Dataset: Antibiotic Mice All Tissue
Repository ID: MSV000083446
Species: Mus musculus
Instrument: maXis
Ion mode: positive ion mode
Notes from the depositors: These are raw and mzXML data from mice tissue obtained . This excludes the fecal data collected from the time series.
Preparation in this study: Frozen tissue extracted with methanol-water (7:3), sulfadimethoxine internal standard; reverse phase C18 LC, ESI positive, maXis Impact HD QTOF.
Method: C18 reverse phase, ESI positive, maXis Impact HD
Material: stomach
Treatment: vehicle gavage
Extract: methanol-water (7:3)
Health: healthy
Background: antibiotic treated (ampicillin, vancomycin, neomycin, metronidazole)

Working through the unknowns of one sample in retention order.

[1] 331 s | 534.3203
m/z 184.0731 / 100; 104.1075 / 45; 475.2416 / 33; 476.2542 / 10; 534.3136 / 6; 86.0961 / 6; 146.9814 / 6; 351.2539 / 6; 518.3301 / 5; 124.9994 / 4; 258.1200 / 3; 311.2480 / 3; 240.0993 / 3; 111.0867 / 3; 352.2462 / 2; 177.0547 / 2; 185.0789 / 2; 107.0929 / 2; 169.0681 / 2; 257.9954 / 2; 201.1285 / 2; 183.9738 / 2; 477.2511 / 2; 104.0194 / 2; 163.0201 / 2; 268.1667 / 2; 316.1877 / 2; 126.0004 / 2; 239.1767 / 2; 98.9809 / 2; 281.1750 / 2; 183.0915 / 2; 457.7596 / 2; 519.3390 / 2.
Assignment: Tentative composition C26H49NO8P+. (p = 0.58).
Peak formulas, by exact mass: 534.3136 = precursor; 476.2542 = C23H41O8P+•; 475.2416 = C23H40O8P+ (C3H9N lost); 351.2539 = C21H35O4+; 184.0731 = C5H15NO4P+; 104.1075 = C5H14NO+; 86.0961 = C5H12N+

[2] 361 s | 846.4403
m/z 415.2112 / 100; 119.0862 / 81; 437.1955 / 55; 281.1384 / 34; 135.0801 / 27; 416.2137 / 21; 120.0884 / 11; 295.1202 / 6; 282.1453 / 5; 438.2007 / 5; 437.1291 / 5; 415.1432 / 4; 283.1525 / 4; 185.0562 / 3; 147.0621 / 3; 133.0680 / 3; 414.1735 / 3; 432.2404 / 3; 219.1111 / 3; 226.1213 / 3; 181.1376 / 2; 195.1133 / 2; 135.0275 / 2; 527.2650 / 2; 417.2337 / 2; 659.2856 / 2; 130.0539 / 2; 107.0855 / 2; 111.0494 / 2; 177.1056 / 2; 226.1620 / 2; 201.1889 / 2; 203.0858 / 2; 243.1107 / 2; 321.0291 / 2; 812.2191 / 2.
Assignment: Tentative composition C48H64NO12+. This ion alone may not settle the call. (p = 0.74).
Peak formulas, by exact mass: 437.1955 = C26H29O6+; 415.2112 = C24H31O6+; 281.1384 = C15H21O5+; 135.0801 = C9H11O+; 119.0862 = C9H11+

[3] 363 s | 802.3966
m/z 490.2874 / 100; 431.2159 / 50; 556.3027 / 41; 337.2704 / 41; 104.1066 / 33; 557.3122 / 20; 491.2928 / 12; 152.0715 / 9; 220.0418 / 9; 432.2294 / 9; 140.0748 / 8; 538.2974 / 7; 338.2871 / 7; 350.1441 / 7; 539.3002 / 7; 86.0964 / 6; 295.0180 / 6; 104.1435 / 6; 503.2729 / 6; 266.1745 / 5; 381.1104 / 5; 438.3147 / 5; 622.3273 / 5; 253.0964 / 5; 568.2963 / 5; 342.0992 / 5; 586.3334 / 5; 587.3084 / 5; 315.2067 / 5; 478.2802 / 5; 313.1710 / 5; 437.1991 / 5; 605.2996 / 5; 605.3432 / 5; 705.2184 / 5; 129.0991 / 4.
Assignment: Fragments with one fitting formula: 152.0715 C8H10NO2+, 104.1066 C5H14NO+, 86.0964 C5H12N+.

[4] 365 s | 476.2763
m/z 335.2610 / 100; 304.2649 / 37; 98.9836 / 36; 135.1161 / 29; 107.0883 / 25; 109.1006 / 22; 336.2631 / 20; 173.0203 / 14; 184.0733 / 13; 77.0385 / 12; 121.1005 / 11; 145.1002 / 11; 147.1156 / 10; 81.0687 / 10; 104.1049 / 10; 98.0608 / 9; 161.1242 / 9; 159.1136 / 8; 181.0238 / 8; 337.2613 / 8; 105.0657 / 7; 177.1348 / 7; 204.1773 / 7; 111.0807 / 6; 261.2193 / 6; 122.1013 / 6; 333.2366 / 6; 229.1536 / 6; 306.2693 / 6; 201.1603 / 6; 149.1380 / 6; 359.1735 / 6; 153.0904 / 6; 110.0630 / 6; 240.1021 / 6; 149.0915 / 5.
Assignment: Ion formula C23H43NO7P+; adduct and structure open. Class: Glycerophospholipids. (p = 0.98).
Peak formulas, by exact mass: 359.1735 = C21H28O3P+; 304.2649 = C20H34NO+; 261.2193 = C18H29O+; 240.1021 = C15H14NO2+; 184.0733 = C5H15NO4P+; 173.0203 = C3H10O6P+; 153.0904 = C9H13O2+; 147.1156 = C11H15+; 145.1002 = C11H13+; 135.1161 = C10H15+; 121.1005 = C9H13+; 111.0807 = C7H11O+; 109.1006 = C8H13+; 98.9836 = H4O4P+; 98.0608 = C5H8NO+; 81.0687 = C6H9+; 77.0385 = C6H5+

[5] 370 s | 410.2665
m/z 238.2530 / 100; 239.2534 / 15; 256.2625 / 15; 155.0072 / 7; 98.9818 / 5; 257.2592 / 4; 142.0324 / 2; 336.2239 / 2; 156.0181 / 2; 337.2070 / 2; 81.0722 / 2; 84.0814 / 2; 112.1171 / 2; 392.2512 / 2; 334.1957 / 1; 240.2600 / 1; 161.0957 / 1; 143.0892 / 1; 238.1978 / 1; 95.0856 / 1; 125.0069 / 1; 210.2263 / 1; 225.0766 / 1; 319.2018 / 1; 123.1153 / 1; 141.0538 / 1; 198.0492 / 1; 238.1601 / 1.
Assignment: A weak lead: LPE O-14:1, C19H40NO6P, [M+H]+. This scan alone may not settle the call. (p = 0.62).
Peak formulas, by exact mass: 256.2625 = C16H34NO+; 238.2530 = C16H32N+

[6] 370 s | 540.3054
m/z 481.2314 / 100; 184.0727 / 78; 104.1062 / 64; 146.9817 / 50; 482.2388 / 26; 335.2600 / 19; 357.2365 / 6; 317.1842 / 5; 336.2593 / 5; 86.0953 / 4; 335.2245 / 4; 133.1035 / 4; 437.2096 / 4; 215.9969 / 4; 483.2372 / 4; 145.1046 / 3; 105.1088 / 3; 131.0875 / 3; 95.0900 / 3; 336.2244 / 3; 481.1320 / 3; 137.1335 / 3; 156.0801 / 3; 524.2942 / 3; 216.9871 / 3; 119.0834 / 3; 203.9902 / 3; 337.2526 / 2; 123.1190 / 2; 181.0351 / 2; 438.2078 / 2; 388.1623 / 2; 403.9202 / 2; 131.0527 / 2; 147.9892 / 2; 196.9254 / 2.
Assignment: Probably LPC 18:3, C26H48NO7P, as [M+Na]+. (p = 0.88).
Peak formulas, by exact mass: 482.2388 = C23H40NaO7P+•; 481.2314 = C23H39NaO7P+ (C3H9N lost); 317.1842 = C14H31NaO4P+; 146.9817 = C2H5NaO4P+; 104.1062 = C5H14NO+; 86.0953 = C5H12N+

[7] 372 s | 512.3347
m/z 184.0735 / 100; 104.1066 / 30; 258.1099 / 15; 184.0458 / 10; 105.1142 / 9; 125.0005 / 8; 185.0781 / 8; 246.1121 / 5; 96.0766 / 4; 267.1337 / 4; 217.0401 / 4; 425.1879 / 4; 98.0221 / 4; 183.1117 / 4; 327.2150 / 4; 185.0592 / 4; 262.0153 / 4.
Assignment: A weak lead: LPC 16:0;O, C24H50NO8P, [M+H]+. (p = 0.80).
Peak formulas, by exact mass: 267.1337 = C11H24O5P+; 246.1121 = C14H16NO3+; 184.0735 = C5H15NO4P+; 125.0005 = C2H6O4P+; 104.1066 = C5H14NO+

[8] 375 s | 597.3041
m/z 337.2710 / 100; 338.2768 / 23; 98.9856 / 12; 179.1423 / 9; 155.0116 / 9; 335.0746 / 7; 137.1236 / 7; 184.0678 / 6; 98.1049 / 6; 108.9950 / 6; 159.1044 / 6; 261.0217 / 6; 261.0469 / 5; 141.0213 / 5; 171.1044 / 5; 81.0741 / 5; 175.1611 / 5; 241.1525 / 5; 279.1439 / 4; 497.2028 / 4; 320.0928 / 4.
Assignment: A weak lead: LPI 18:2, C27H49O12P, [M+H]+. This scan alone may not settle the call. (p = 0.55).
Peak formulas, by exact mass: 337.2710 = C21H37O3+; 335.0746 = C9H20O11P+; 279.1439 = C12H23O7+; 261.0217 = C9H9O9+; 179.1423 = C12H19O+

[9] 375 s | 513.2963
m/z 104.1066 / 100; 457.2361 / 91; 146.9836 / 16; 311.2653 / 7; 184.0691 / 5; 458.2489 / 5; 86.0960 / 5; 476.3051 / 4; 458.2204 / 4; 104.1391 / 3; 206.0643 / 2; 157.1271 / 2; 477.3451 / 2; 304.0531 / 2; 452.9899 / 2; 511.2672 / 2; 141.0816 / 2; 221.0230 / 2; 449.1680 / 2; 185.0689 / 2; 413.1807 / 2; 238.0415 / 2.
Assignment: Mass differences fit C4H8 to 457.2361. Fragments with one fitting formula: 104.1066 C5H14NO+, 86.0960 C5H12N+.

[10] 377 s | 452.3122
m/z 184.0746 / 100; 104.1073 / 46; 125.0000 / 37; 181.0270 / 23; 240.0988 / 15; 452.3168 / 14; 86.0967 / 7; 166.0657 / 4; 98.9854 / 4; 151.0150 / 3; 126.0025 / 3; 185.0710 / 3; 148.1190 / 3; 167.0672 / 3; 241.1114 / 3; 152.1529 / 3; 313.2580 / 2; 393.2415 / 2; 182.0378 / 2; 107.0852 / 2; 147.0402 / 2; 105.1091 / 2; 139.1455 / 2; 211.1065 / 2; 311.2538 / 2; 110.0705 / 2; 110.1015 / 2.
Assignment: Ion formula C22H47NO6P+; adduct and structure open.

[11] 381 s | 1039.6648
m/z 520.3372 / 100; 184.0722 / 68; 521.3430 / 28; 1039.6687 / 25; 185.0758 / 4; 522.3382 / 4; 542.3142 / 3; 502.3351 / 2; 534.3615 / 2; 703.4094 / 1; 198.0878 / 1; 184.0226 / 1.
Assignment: Tentative composition C52H101N2O14P2+. Some main peaks are unassigned, so the spectrum may be mixed.

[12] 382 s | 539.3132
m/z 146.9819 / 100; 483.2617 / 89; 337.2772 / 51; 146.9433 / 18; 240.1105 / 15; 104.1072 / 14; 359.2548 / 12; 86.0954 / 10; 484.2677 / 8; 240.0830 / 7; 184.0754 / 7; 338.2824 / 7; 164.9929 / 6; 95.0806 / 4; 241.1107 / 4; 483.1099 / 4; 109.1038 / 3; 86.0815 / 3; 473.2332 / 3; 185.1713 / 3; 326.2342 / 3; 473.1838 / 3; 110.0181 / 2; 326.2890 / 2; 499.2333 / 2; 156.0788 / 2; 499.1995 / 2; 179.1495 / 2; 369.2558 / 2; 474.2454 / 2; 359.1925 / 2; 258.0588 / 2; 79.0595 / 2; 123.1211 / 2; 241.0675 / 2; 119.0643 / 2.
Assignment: Fragments with one fitting formula: 104.1072 C5H14NO+, 86.0954 C5H12N+.

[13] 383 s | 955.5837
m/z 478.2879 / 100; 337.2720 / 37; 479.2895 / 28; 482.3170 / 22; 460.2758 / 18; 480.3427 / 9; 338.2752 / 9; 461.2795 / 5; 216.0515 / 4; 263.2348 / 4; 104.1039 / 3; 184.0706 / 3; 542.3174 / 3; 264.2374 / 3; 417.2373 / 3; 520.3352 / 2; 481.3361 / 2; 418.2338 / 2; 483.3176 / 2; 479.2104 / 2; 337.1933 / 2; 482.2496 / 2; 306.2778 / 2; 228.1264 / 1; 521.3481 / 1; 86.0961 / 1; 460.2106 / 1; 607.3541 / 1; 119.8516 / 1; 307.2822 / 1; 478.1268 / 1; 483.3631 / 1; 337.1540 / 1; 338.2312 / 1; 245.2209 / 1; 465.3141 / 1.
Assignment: Tentative composition C46H89N2O14P2+. (p = 0.59).
Peak formulas, by exact mass: 337.2720 = C21H37O3+

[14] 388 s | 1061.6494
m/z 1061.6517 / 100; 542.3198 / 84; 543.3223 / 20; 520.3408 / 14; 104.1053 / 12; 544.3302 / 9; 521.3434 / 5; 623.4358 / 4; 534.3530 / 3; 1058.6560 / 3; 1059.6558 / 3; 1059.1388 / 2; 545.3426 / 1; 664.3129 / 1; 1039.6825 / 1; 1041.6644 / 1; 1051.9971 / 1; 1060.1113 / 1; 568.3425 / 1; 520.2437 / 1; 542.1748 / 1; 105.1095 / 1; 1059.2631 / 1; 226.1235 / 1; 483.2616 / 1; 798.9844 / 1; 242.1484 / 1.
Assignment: Tentative composition C52H100N2NaO14P2+. This scan alone may not settle the call. Some main peaks are unassigned, so the spectrum may be mixed.

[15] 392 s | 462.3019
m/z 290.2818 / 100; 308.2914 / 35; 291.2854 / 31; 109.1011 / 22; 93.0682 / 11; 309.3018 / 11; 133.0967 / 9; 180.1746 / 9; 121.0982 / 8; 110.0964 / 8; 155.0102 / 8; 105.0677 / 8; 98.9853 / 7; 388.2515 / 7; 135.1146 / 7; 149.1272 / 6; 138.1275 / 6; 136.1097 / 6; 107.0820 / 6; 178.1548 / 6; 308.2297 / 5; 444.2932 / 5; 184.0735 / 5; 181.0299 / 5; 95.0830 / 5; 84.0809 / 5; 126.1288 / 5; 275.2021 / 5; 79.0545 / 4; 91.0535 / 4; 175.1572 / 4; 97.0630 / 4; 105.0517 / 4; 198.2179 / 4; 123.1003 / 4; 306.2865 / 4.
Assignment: Fragments with one fitting formula: 149.1272 C6H17N2O2+, 138.1275 C9H16N+, 110.0964 C7H12N+, 109.1011 C8H13+.

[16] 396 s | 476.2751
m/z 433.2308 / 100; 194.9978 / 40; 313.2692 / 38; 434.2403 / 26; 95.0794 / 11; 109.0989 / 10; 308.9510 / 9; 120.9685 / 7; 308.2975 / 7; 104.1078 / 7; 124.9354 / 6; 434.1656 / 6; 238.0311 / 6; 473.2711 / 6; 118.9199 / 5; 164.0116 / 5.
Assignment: A weak lead: LPE 16:0, C21H44NO7P, [M+Na]+. (p = 0.70).
Peak formulas, by exact mass: 433.2308 = C19H39NaO7P+ (C2H5N lost); 120.9685 = C2H2O4P+; 104.1078 = C5H14NO+
